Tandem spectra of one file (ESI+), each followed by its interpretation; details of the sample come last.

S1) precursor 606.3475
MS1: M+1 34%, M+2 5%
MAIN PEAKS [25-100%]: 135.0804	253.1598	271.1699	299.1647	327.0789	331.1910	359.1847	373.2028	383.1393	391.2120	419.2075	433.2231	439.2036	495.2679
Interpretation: Low-mass fragments fit 135.0804 C9H11O+. RT 0.7 min. CE 50.

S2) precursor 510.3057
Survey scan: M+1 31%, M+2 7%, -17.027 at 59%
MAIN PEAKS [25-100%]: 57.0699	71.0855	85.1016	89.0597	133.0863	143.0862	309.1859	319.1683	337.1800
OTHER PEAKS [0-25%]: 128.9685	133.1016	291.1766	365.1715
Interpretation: Best ion formula, uncertain: C27H44NO8+. The call may need more than this one scan. RT 0.7 min. CE 50.
Assigned peaks: 143.0862: C11H11+; 133.1016: C10H13+; 85.1016: C6H13+; 71.0855: C5H11+; 57.0699: C4H9+

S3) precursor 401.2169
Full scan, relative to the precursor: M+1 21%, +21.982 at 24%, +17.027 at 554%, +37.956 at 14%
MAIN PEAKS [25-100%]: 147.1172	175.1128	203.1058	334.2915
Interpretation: Best ion formula, uncertain: C20H33O8+. RT 0.8 min. CE 50.
Assigned peaks: 203.1058: C13H15O2+; 147.1172: C11H15+

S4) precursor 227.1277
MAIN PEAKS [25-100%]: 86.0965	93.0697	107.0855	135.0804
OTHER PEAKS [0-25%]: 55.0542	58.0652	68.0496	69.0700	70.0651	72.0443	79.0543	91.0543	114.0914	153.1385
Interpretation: Low-mass fragments fit 153.1385 C9H17N2+, 135.0804 C9H11O+, 107.0855 C8H11+, 93.0697 C7H9+, 91.0543 C7H7+, 86.0965 C5H12N+, 79.0543 C6H7+, 70.0651 C4H8N+, 69.0700 C5H9+, 68.0496 C4H6N+, 58.0652 C3H8N+, 55.0542 C4H7+. The spectrum may be mixed. RT 0.8 min. CE 50.

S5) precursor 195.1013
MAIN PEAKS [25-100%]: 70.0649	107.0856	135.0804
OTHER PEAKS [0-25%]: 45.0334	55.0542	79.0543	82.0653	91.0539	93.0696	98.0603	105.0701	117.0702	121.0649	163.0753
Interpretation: Precursor loses C2H4O2 to 135.0804. Low-mass fragments fit 135.0804 C9H11O+, 121.0649 C8H9O+, 117.0702 C9H9+, 107.0856 C8H11+, 105.0701 C8H9+, 93.0696 C7H9+, 91.0539 C7H7+, 79.0543 C6H7+, 70.0649 C4H8N+, 55.0542 C4H7+, 45.0334 C2H5O+. The spectrum may be mixed. RT 0.8 min. CE 50.

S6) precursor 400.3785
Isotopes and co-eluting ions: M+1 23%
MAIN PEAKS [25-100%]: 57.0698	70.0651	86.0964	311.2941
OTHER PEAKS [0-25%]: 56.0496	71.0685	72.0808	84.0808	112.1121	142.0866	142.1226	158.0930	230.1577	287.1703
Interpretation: Best ion formula, uncertain: C24H50NO3+. RT 0.8 min. CE 50.
Assigned peaks: 311.2941: C20H39O2+ (loss of C4H11NO); 142.1226: C8H16NO+; 142.0866: C7H12NO2+; 112.1121: C7H14N+; 86.0964: C5H12N+; 84.0808: C5H10N+; 72.0808: C4H10N+; 70.0651: C4H8N+; 57.0698: C4H9+; 56.0496: C3H6N+

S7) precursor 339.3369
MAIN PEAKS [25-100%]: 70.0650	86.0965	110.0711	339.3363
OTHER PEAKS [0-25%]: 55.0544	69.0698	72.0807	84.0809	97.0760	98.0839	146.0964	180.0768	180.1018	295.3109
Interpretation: Low-mass fragments fit 110.0711 C5H8N3+, 97.0760 C5H9N2+, 86.0965 C5H12N+, 84.0809 C5H10N+, 72.0807 C4H10N+, 70.0650 C4H8N+, 69.0698 C5H9+, 55.0544 C4H7+. The spectrum may be mixed. RT 0.8 min. CE 50.

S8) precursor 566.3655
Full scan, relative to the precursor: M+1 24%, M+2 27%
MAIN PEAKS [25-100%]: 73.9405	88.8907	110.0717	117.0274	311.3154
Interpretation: Best ion formula, uncertain: C24H54NO13+. The selected precursor is its M+2 isotope peak. RT 1.5 min. CE 50.

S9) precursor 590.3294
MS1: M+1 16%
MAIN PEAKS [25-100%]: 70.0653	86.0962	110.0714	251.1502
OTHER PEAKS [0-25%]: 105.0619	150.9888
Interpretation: Low-mass fragments fit 110.0714 C5H8N3+, 86.0962 C5H12N+, 70.0653 C4H8N+. RT 2.0 min. CE 50.

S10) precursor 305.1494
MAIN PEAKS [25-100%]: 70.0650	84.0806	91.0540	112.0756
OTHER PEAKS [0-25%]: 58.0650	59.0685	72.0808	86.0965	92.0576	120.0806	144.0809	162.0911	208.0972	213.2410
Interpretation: Likely formula C16H20N2O4 ([M+H]+, ion C16H21N2O4+). Likely class: Carboxylic acids and derivatives. RT 2.5 min. CE 50.
Assigned peaks: 208.0972: C11H14NO3+ (loss of C5H7NO); 162.0911: C10H12NO+; 144.0809: C10H10N+; 120.0806: C8H10N+; 112.0756: C6H10NO+; 91.0540: C7H7+; 86.0965: C5H12N+; 84.0806: C5H10N+; 70.0650: C4H8N+; 58.0650: C3H8N+

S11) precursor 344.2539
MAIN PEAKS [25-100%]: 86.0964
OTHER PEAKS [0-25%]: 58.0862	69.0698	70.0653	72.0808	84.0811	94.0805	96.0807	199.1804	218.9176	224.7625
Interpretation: Tentatively Leu-Ile-Val, CCC(C)C(NC(=O)C(N)CC(C)C)C(=O)NC(C(=O)O)C(C)C or a related isomer (C17H33N3O4, [M+H]+). The spectrum may be mixed. RT 3.2 min. CE 50.
Structure candidates for C17H33N3O4 [M+H]+, most likely first: Ile-Ile-Val, CCC(C)C(N)C(=O)NC(C(=O)NC(C(=O)O)C(C)C)C(C)CC, p=18%; Leu-Ile-Val, CCC(C)C(NC(=O)C(N)CC(C)C)C(=O)NC(C(=O)O)C(C)C, p=7%; Ile-Leu-Val, CCC(C)C(N)C(=O)NC(CC(C)C)C(=O)NC(C(=O)O)C(C)C, p=7%; Leu-Leu-Val, CC(C)CC(N)C(=O)NC(CC(C)C)C(=O)NC(C(=O)O)C(C)C, p=5%; none of these, p=63%
Assigned peaks: 199.1804: C11H23N2O+; 96.0807: C6H10N+; 86.0964: C5H12N+; 84.0811: C5H10N+; 72.0808: C4H10N+; 70.0653: C4H8N+; 69.0698: C5H9+

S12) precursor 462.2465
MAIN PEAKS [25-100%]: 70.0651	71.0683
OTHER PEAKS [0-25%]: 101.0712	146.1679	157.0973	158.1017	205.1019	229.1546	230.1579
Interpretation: The ion is C20H37N4O6S+. Likely class: Carboxylic acids and derivatives. The selected precursor is its M+1 isotope peak. RT 3.8 min. CE 50.

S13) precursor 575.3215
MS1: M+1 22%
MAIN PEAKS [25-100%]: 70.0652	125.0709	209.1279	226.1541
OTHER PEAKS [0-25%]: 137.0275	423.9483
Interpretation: Low-mass fragments fit 125.0709 C6H9N2O+, 70.0652 C4H8N+. RT 5.6 min. CE 50.

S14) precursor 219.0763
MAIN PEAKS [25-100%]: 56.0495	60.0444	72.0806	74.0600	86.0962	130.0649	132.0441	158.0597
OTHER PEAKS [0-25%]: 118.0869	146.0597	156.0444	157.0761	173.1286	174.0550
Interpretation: Likely formula C11H10N2O3 ([M+H]+, ion C11H11N2O3+). RT 5.7 min. CE 50.
Assigned peaks: 174.0550: C10H8NO2+ (loss of CH3NO); 158.0597: C10H8NO+ (loss of CH3NO2); 157.0761: C10H9N2+ (loss of CH2O3); 156.0444: C10H6NO+ (loss of CH5NO2); 146.0597: C9H8NO+ (loss of C2H3NO2); 132.0441: C8H6NO+ (loss of C3H5NO2); 130.0649: C9H8N+ (loss of C2H3NO3); 60.0444: C2H6NO+; 56.0495: C3H6N+

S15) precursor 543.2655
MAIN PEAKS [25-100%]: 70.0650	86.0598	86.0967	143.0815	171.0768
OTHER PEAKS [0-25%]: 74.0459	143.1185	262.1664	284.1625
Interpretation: Low-mass fragments fit 171.0768 C7H11N2O3+, 143.0815 C6H11N2O2+, 86.0967 C5H12N+, 86.0598 C4H8NO+, 70.0650 C4H8N+. RT 5.9 min. CE 50.

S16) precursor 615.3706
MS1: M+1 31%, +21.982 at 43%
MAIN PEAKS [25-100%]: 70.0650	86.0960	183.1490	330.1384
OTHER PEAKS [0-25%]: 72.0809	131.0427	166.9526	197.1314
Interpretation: Low-mass fragments fit 86.0960 C5H12N+, 72.0809 C4H10N+, 70.0650 C4H8N+. RT 6.1 min. CE 50.

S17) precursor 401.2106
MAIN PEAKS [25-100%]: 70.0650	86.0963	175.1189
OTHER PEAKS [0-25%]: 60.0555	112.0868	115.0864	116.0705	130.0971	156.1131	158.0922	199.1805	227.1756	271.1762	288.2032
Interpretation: Low-mass fragments fit 158.0922 C6H12N3O2+, 156.1131 C7H14N3O+, 130.0971 C5H12N3O+, 116.0705 C5H10NO2+, 115.0864 C5H11N2O+, 86.0963 C5H12N+, 70.0650 C4H8N+. The spectrum may be mixed. RT 7.8 min. CE 50.

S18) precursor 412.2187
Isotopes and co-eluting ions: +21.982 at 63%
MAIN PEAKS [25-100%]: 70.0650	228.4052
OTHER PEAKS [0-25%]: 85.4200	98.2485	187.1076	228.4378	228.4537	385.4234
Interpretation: Best ion formula, uncertain: C18H30N5O6+. RT 8.7 min. CE 50.
Assigned peaks: 187.1076: C8H15N2O3+; 70.0650: C4H8N+

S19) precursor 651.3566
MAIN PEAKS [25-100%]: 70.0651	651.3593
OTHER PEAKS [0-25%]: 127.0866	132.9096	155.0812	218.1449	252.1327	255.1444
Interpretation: Low-mass fragments fit 155.0812 C7H11N2O2+, 127.0866 C6H11N2O+, 70.0651 C4H8N+. RT 9.0 min. CE 50.

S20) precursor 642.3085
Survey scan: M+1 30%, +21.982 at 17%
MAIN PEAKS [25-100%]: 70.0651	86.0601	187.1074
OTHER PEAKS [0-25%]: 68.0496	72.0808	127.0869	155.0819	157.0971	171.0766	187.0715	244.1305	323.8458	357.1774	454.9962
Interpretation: Likely formula C27H43N7O11 ([M+H]+, ion C27H44N7O11+). RT 9.6 min. CE 50.
Assigned peaks: 357.1774: C15H25N4O6+; 244.1305: C11H14N7+; 187.1074: C8H15N2O3+; 187.0715: C7H11N2O4+; 171.0766: C7H11N2O3+; 157.0971: C7H13N2O2+; 155.0819: C7H11N2O2+; 127.0869: C6H11N2O+; 86.0601: C4H8NO+; 72.0808: C4H10N+; 70.0651: C4H8N+; 68.0496: C4H6N+

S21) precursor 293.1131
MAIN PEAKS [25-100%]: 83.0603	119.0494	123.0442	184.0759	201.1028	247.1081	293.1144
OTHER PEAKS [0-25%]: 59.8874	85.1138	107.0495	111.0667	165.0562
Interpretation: Likely formula C14H16N2O5 ([M+H]+, ion C14H17N2O5+). Likely class: Carboxylic acids and derivatives. RT 9.7 min. CE 50.
Assigned peaks: 293.1144: precursor; 247.1081: C13H15N2O3+ (loss of CH2O2); 201.1028: C12H13N2O+ (loss of C2H4O4); 184.0759: C12H10NO+; 123.0442: C7H7O2+; 119.0494: C8H7O+; 107.0495: C7H7O+; 83.0603: C4H7N2+

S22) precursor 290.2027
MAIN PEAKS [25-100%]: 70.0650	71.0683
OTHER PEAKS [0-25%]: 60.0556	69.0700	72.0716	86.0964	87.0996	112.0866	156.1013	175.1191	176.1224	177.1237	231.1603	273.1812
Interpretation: Low-mass fragments fit 86.0964 C5H12N+, 70.0650 C4H8N+. The spectrum may be mixed. RT 10.8 min. CE 50.

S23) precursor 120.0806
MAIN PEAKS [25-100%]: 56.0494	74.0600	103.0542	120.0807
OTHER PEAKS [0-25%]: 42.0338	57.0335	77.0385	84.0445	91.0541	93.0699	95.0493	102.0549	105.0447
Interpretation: The ion is C8H10N+. May be an in-source fragment. The spectrum may be mixed. RT 11.1 min. CE 50.
Assigned peaks: 120.0807: precursor; 103.0542: C8H7+ (loss of NH3); 93.0699: C7H9+ (loss of HCN); 91.0541: C7H7+ (loss of CH3N); 77.0385: C6H5+ (loss of C2H5N); 56.0494: C3H6N+ (loss of C5H4); 42.0338: C2H4N+ (loss of C6H6)

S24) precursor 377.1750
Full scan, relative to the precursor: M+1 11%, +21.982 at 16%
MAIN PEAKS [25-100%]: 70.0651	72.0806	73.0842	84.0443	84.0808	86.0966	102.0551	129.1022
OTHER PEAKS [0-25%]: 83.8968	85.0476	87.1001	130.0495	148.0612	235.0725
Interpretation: Likely formula C15H25N3O8 ([M+H]+, ion C15H26N3O8+). The selected precursor is its M+1 isotope peak. RT 11.3 min. CE 50.

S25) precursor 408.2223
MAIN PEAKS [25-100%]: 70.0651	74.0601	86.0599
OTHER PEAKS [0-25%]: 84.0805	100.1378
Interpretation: Low-mass fragments fit 86.0599 C4H8NO+, 84.0805 C5H10N+, 74.0601 C3H8NO+, 70.0651 C4H8N+. Ranked ion formulas (unconfirmed): C18H34NO9+ (87% of fragment height). RT 11.5 min. CE 50.

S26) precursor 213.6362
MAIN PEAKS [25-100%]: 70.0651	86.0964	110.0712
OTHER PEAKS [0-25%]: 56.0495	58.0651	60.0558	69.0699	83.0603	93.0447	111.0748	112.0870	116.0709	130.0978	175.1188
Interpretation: No confident match or formula. RT 12.6 min. CE 50.

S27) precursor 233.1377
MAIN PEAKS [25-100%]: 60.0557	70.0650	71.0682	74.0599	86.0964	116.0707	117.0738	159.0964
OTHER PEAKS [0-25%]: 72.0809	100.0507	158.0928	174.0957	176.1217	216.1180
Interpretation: Low-mass fragments fit 100.0507 C3H6N3O+, 86.0964 C5H12N+, 74.0599 C3H8NO+, 72.0809 C4H10N+, 70.0650 C4H8N+. The spectrum may be mixed. RT 14.1 min. CE 50.

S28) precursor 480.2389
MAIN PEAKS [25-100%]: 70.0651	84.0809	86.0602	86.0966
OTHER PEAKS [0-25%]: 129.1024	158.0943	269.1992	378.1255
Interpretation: Low-mass fragments fit 129.1024 C6H13N2O+, 86.0966 C5H12N+, 86.0602 C4H8NO+, 84.0809 C5H10N+, 70.0651 C4H8N+. RT 15.0 min. CE 50.

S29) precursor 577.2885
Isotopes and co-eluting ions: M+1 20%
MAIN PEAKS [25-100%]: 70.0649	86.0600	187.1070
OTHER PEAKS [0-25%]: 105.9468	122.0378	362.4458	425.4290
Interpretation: Low-mass fragments fit 86.0600 C4H8NO+, 70.0649 C4H8N+. RT 15.9 min. CE 50.

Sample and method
Sample origin: Escherichia coli
Acquired on: Thermo Orbitrap Exploris 240
This injection: dose: 4x MIC; time: 0 h; strain: clinical isolate; material: culture supernatant
Project: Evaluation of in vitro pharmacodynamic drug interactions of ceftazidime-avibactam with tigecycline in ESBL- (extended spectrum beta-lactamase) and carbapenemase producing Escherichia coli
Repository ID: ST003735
